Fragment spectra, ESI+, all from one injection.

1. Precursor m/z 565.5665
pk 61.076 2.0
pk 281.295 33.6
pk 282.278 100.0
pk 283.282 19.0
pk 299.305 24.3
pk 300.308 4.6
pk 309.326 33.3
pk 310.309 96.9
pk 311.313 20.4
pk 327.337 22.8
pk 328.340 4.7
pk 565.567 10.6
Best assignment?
Assigned ions: 310.309 C20H40NO+, 282.278 C18H36NO+, 281.295 C18H37N2+. [M+H]+ of C36H72N2O2; probably N-[2-(hexadecanoylamino)ethyl]octadecanamide, CCCCCCCCCCCCCCCCCC(=O)NCCNC(=O)CCCCCCCCCCCCCCC or a near isomer. Class: Fatty Acyls. Retention 7.2 min.
Structure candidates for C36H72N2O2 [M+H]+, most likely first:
- 73% N-[2-(hexadecanoylamino)ethyl]octadecanamide, CCCCCCCCCCCCCCCCCC(=O)NCCNC(=O)CCCCCCCCCCCCCCC
- 27% not listed

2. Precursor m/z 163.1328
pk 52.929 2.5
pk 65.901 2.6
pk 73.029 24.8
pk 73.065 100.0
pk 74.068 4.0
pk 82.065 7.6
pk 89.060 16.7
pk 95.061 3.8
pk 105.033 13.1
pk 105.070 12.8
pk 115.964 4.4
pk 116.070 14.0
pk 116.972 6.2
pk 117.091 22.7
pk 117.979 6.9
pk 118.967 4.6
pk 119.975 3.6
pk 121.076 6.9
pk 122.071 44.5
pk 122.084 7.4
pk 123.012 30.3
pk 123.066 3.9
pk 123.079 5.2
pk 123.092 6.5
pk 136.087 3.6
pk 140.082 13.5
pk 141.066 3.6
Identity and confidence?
Fragments: 117.091 C6H13O2+, 73.065 C4H9O+, 73.029 C3H5O2+. [M+H]+ of C8H18O3; best candidate, uncertain: Diethylene glycol diethyl ether, CCOCCOCCOCC. Class: Organooxygen compounds. Retention 7.3 min.
Structure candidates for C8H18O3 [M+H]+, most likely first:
- 69% Diethylene glycol diethyl ether, CCOCCOCCOCC
- 31% not listed

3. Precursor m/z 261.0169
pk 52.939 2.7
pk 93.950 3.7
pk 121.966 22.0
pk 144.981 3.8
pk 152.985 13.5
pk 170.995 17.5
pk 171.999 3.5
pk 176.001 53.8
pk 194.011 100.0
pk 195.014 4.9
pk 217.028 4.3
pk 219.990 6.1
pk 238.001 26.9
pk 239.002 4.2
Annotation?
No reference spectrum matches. Candidate ion formulas, none certain: C8H9N2O6S+ 0.48. Retention 7.2 min.

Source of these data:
Study organism: Rattus norvegicus
Acquired on: Q Exactive
Data set: ONR RatStudy
Repository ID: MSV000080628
